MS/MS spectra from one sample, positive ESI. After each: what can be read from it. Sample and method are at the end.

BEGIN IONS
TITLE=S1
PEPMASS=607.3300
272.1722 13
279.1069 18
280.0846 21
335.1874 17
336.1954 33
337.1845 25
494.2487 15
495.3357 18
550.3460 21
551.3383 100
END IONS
Tentative composition C33H51O6P2+. The selected precursor is its M+2 isotope peak. It comes off at 3462 s.

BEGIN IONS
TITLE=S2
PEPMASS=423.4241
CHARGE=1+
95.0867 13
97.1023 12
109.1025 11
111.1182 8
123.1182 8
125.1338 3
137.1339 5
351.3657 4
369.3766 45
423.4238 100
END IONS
Ranked ion formulas (unconfirmed): C28H55O2+, score 0.83. Under C28H55O2+: fragments: 369.3766 C24H49O2+, 351.3657 C24H47O+, 137.1339 C10H17+, 125.1338 C9H17+, 123.1182 C9H15+, 111.1182 C8H15+, 109.1025 C8H13+, 97.1023 C7H13+, 95.0867 C7H11+. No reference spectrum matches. It comes off at 3517 s.

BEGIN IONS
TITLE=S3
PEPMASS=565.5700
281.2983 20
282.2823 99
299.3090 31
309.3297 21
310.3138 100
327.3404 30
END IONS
Likely N-[2-(hexadecanoylamino)ethyl]octadecanamide, CCCCCCCCCCCCCCCCCC(=O)NCCNC(=O)CCCCCCCCCCCCCCC or a close isomer (C36H72N2O2, [M+H]+). Class: Fatty Acyls. It comes off at 3518 s.
Peak assignments: 281.2983 = C18H37N2+; 282.2823 = C18H36NO+; 299.3090 = C18H39N2O+; 309.3297 = C20H41N2+; 310.3138 = C20H40NO+; 327.3404 = C20H43N2O+
Structure candidates for C36H72N2O2 [M+H]+, most likely first: 0.73 N-[2-(hexadecanoylamino)ethyl]octadecanamide, CCCCCCCCCCCCCCCCCC(=O)NCCNC(=O)CCCCCCCCCCCCCCC; 0.27 other

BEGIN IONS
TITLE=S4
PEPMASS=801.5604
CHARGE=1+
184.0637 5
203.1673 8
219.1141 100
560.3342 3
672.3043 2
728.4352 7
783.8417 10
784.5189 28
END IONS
Tentative composition C48H73N4O6+. Another ion of the same compound would help confirm this. It comes off at 3529 s.
Peak assignments: 184.0637 = C8H10NO4+; 203.1673 = C11H23O3+; 219.1141 = C12H15N2O2+

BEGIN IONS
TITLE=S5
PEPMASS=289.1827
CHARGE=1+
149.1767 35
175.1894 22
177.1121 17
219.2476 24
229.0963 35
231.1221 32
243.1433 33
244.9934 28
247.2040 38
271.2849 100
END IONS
Tentative composition C18H25O3+. This scan alone may not settle the call. Much of the strong signal is not assigned to this ion. It comes off at 3542 s.

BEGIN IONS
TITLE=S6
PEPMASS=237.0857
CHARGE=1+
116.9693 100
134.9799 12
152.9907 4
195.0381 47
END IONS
Reads as calcium adduct ion (CaC8H21O3S+). It comes off at 3549 s.

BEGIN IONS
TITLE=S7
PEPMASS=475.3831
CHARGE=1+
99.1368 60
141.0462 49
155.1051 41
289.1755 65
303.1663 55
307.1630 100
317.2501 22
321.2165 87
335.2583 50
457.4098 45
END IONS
Tentative composition C30H51O4+. This scan alone may not settle the call. Much of the strong signal is not assigned to this ion. It comes off at 3554 s.

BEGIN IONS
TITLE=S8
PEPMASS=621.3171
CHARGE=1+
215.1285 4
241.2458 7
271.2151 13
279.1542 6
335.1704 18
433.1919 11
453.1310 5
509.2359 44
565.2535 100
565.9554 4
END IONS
Likely formula C33H50O7P2 ([M+H]+, ion C33H51O7P2+). Class: Benzene and substituted derivatives. This scan alone may not settle the call. It comes off at 3559 s.
Peak assignments: 433.1919 = C20H35O6P2+; 453.1310 = C21H27O7P2+; 565.2535 = C29H43O7P2+
Structure candidates for C33H50O7P2 [M+H]+, most likely first: 0.29 CC(C)(C)c1ccc(OP2OCC3(CO2)COP(=O)(Oc2ccc(C(C)(C)C)cc2C(C)(C)C)OC3)c(C(C)(C)C)c1; 0.03 CC(C)(C)c1ccc(OP2(=O)OCC3(CO2)COP(=O)(c2ccc(C(C)(C)C)cc2C(C)(C)C)OC3)c(C(C)(C)C)c1 (in silico); 0.68 other

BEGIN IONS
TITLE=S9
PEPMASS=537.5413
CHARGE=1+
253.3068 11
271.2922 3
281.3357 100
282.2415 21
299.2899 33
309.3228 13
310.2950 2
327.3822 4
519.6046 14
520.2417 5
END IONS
Ion formula C34H69N2O2+; adduct and structure open. This scan alone may not settle the call. Much of the strong signal is not assigned to this ion. It comes off at 3572 s.

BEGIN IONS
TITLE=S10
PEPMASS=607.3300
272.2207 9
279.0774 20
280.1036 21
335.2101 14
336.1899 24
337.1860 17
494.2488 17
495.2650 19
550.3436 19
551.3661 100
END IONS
Tentative composition C33H51O6P2+. The selected precursor is its M+2 isotope peak. It comes off at 3588 s.

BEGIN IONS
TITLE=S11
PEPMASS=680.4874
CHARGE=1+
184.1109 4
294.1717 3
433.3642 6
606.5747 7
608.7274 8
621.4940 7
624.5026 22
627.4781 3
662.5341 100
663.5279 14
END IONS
Tentative composition C42H67NO4P+. Another ion of the same compound would help confirm this. Much of the strong signal is not assigned to this ion. It comes off at 3594 s.

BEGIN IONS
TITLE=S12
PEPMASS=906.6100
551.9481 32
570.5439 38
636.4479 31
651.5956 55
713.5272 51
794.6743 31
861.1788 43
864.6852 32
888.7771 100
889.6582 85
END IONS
Tentative composition C47H87NO13P+. The selected precursor is its M+2 isotope peak. It comes off at 3602 s.

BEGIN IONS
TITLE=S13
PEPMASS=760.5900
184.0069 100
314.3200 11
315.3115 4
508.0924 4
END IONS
Ion formula C42H83NO8P+; adduct and structure open. This scan alone may not settle the call. It comes off at 3609 s.

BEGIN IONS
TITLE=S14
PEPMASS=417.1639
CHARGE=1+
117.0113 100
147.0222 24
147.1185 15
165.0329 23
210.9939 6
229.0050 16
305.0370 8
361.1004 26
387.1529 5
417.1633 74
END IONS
[M+H]+ of C19H30O6P2; a weak lead is CC(C)(C)c1ccc(OP2OCC3(COP(O)OC3)CO2)c(C(C)(C)C)c1 or something close to it. It comes off at 3627 s.
Peak assignments: 147.0222 = C5H8O3P+; 147.1185 = C11H15+; 210.9939 = C5H9O5P2+; 305.0370 = C11H15O6P2+; 361.1004 = C15H23O6P2+; 387.1529 = C18H29O5P2+; 417.1633 = precursor
Structure candidates for C19H30O6P2 [M+H]+, most likely first: 0.35 CC(C)(C)c1ccc(OP2OCC3(COP(O)OC3)CO2)c(C(C)(C)C)c1; 0.03 CC(C)(C)c1cccc(C(C)(C)C)c1OP1OCC2(COP(O)OC2)CO1 (in silico); 0.62 other

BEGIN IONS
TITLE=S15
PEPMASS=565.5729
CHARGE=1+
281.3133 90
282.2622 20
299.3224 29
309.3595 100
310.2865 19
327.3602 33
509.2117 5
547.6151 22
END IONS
Ion formula C36H73N2O2+; adduct and structure open. This scan alone may not settle the call. It comes off at 3651 s.

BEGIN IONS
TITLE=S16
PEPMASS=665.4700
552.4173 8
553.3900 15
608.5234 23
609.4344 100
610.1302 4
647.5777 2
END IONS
Tentative composition C42H64O4P+. The selected precursor is its M+2 isotope peak. It comes off at 3666 s.

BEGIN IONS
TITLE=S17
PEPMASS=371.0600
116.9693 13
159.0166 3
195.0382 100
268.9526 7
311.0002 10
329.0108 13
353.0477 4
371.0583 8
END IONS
Ranked ion formulas (unconfirmed): C10H15N2O13+, score 0.33. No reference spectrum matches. It comes off at 3668 s.

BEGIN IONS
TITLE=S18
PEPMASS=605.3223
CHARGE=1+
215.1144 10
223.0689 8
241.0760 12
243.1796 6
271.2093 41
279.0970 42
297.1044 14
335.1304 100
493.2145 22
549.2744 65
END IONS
Ion formula C33H51O6P2+; adduct and structure open. This scan alone may not settle the call. It comes off at 3681 s.

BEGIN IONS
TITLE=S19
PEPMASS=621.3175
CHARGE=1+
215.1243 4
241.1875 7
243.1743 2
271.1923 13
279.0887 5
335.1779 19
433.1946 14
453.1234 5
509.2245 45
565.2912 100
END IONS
Likely formula C33H50O7P2 ([M+H]+, ion C33H51O7P2+). Class: Benzene and substituted derivatives. This scan alone may not settle the call. It comes off at 3681 s.
Peak assignments: 271.1923 = C15H27O4+; 433.1946 = C20H35O6P2+; 453.1234 = C21H27O7P2+; 509.2245 = C26H39O6P2+; 565.2912 = C30H47O6P2+
Structure candidates for C33H50O7P2 [M+H]+, most likely first: 0.29 CC(C)(C)c1ccc(OP2OCC3(CO2)COP(=O)(Oc2ccc(C(C)(C)C)cc2C(C)(C)C)OC3)c(C(C)(C)C)c1; 0.03 CC(C)(C)c1ccc(OP2(=O)OCC3(CO2)COP(=O)(c2ccc(C(C)(C)C)cc2C(C)(C)C)OC3)c(C(C)(C)C)c1 (in silico); 0.68 other

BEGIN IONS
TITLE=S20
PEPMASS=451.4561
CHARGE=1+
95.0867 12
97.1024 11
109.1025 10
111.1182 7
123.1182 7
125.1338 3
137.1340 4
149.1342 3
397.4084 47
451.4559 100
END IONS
Ranked ion formulas (unconfirmed): C30H59O2+, score 0.55. Under C30H59O2+: fragment formulas: 397.4084 C26H53O2+, 149.1342 C11H17+, 137.1340 C10H17+, 125.1338 C9H17+, 123.1182 C9H15+, 111.1182 C8H15+, 109.1025 C8H13+, 97.1024 C7H13+, 95.0867 C7H11+. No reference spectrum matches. It comes off at 3690 s.

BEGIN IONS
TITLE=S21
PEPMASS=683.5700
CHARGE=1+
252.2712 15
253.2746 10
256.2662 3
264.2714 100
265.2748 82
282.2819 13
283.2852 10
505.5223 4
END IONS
Tentatively the lipid HexCer 34:1;O2 (C40H77NO8, [M+H-H2O]+). The selected precursor is its M+1 isotope peak. It comes off at 3697 s.

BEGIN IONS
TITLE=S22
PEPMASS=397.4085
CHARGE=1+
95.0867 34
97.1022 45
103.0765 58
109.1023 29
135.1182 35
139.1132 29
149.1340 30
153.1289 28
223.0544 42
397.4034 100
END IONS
Low-mass fragments fit 97.1022 C7H13+, 95.0867 C7H11+. Formula: undetermined. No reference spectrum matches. It comes off at 3699 s.

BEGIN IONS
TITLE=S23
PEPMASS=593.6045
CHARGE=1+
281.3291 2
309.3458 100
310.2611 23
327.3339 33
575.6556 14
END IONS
Ion formula C38H77N2O2+; adduct and structure open. This scan alone may not settle the call. Much of the strong signal is not assigned to this ion. It comes off at 3707 s.

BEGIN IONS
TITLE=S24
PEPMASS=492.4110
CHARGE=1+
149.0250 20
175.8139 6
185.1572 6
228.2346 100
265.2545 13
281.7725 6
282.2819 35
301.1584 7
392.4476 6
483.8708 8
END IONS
Ranked ion formulas (unconfirmed): C30H54NO4+, score 0.38; C27H58NO4S+, score 0.20. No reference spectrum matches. It comes off at 3709 s.

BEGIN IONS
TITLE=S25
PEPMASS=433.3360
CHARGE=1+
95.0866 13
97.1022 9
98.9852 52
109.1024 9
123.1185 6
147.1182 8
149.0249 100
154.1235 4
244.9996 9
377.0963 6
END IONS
Tentative composition C27H45O4+. It comes off at 3715 s.
Peak assignments: 95.0866 = C7H11+; 97.1022 = C7H13+; 109.1024 = C8H13+; 123.1185 = C9H15+; 147.1182 = C11H15+; 149.0249 = C8H5O3+
Structure candidates for C27H44O4 [M+H]+, most likely first: 0.16 2-O-decyl 1-O-nonyl benzene-1,2-dicarboxylate, CCCCCCCCCCOC(=O)c1ccccc1C(=O)OCCCCCCCCC; 0.84 other

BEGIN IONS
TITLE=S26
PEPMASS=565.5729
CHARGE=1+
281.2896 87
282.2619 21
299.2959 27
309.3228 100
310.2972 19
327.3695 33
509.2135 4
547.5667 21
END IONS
Ion formula C36H73N2O2+; adduct and structure open. This scan alone may not settle the call. It comes off at 3716 s.

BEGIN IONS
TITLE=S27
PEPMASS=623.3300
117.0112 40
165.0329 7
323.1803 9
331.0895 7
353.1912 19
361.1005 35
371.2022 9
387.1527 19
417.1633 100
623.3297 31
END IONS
Tentative composition C33H53O7P2+. Another ion of the same compound would help confirm this. It comes off at 3717 s.
Peak assignments: 165.0329 = C5H10O4P+; 353.1912 = C19H30O4P+; 361.1005 = C15H23O6P2+; 387.1527 = C18H29O5P2+; 417.1633 = C19H31O6P2+; 623.3297 = precursor

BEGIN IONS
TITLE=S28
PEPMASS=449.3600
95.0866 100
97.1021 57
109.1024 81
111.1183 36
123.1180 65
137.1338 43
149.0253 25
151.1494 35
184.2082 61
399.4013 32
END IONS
Low-mass fragments fit 111.1183 C8H15+, 97.1021 C7H13+. Formula: undetermined. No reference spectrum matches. It comes off at 3720 s.

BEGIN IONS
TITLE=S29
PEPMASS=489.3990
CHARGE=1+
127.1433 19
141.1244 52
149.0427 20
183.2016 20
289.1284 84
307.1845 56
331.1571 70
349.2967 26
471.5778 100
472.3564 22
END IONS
Ion formula C31H53O4+; adduct and structure open. This scan alone may not settle the call. Much of the strong signal is not assigned to this ion. It comes off at 3736 s.

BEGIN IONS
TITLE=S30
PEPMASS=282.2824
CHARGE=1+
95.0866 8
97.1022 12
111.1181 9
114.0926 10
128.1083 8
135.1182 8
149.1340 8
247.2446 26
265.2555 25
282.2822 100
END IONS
Tentatively the lipid FA 18:1 amide (C18H35NO, [M+H]+). It comes off at 3739 s.
Peak assignments: 95.0866 = C7H11+; 97.1022 = C7H13+; 111.1181 = C8H15+; 114.0926 = C6H12NO+; 128.1083 = C7H14NO+; 135.1182 = C10H15+; 149.1340 = C11H17+; 247.2446 = C18H31+; 265.2555 = C18H33O+; 282.2822 = precursor

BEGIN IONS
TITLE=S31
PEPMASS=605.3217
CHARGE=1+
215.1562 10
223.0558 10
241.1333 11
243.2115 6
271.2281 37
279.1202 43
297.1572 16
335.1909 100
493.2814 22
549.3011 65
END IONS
Ion formula C33H51O6P2+; adduct and structure open. This scan alone may not settle the call. It comes off at 3742 s.

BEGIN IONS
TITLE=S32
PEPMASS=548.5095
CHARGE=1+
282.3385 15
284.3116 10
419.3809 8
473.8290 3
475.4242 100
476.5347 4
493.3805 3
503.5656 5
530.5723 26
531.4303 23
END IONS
Ranked ion formulas (unconfirmed): C35H66NO3+, score 0.20. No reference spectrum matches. It comes off at 3742 s.

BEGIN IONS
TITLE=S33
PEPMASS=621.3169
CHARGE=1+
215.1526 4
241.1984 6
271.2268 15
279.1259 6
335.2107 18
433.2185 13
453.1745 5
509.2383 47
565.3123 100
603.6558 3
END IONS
Ion formula C33H51O7P2+; adduct and structure open. This scan alone may not settle the call. It comes off at 3745 s.

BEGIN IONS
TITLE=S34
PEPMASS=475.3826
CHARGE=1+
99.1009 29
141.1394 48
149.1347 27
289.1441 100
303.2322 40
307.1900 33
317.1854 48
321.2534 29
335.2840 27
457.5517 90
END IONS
Tentative composition C30H51O4+. This scan alone may not settle the call. Much of the strong signal is not assigned to this ion. It comes off at 3752 s.

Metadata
Sample origin: Mus musculus
Mass spectrometer: LTQ Orbitrap Velos
Study design: Lipidomics of mouse dendritic cells infected with wild-type West Nile virus (NY strain), compared with mock-inoculated and untreated cells. Cells were sampled over a time course from 0 to 24 hours with two biological replicates per condition.
Preparation in this study: Lipid extraction from about 2x10^5 dendritic cells; LC-MS in positive ion mode on an LTQ Orbitrap Velos.
Method: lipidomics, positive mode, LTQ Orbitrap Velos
Treatment: mock inoculum
Material: dendritic cells
Time: 8 h
Data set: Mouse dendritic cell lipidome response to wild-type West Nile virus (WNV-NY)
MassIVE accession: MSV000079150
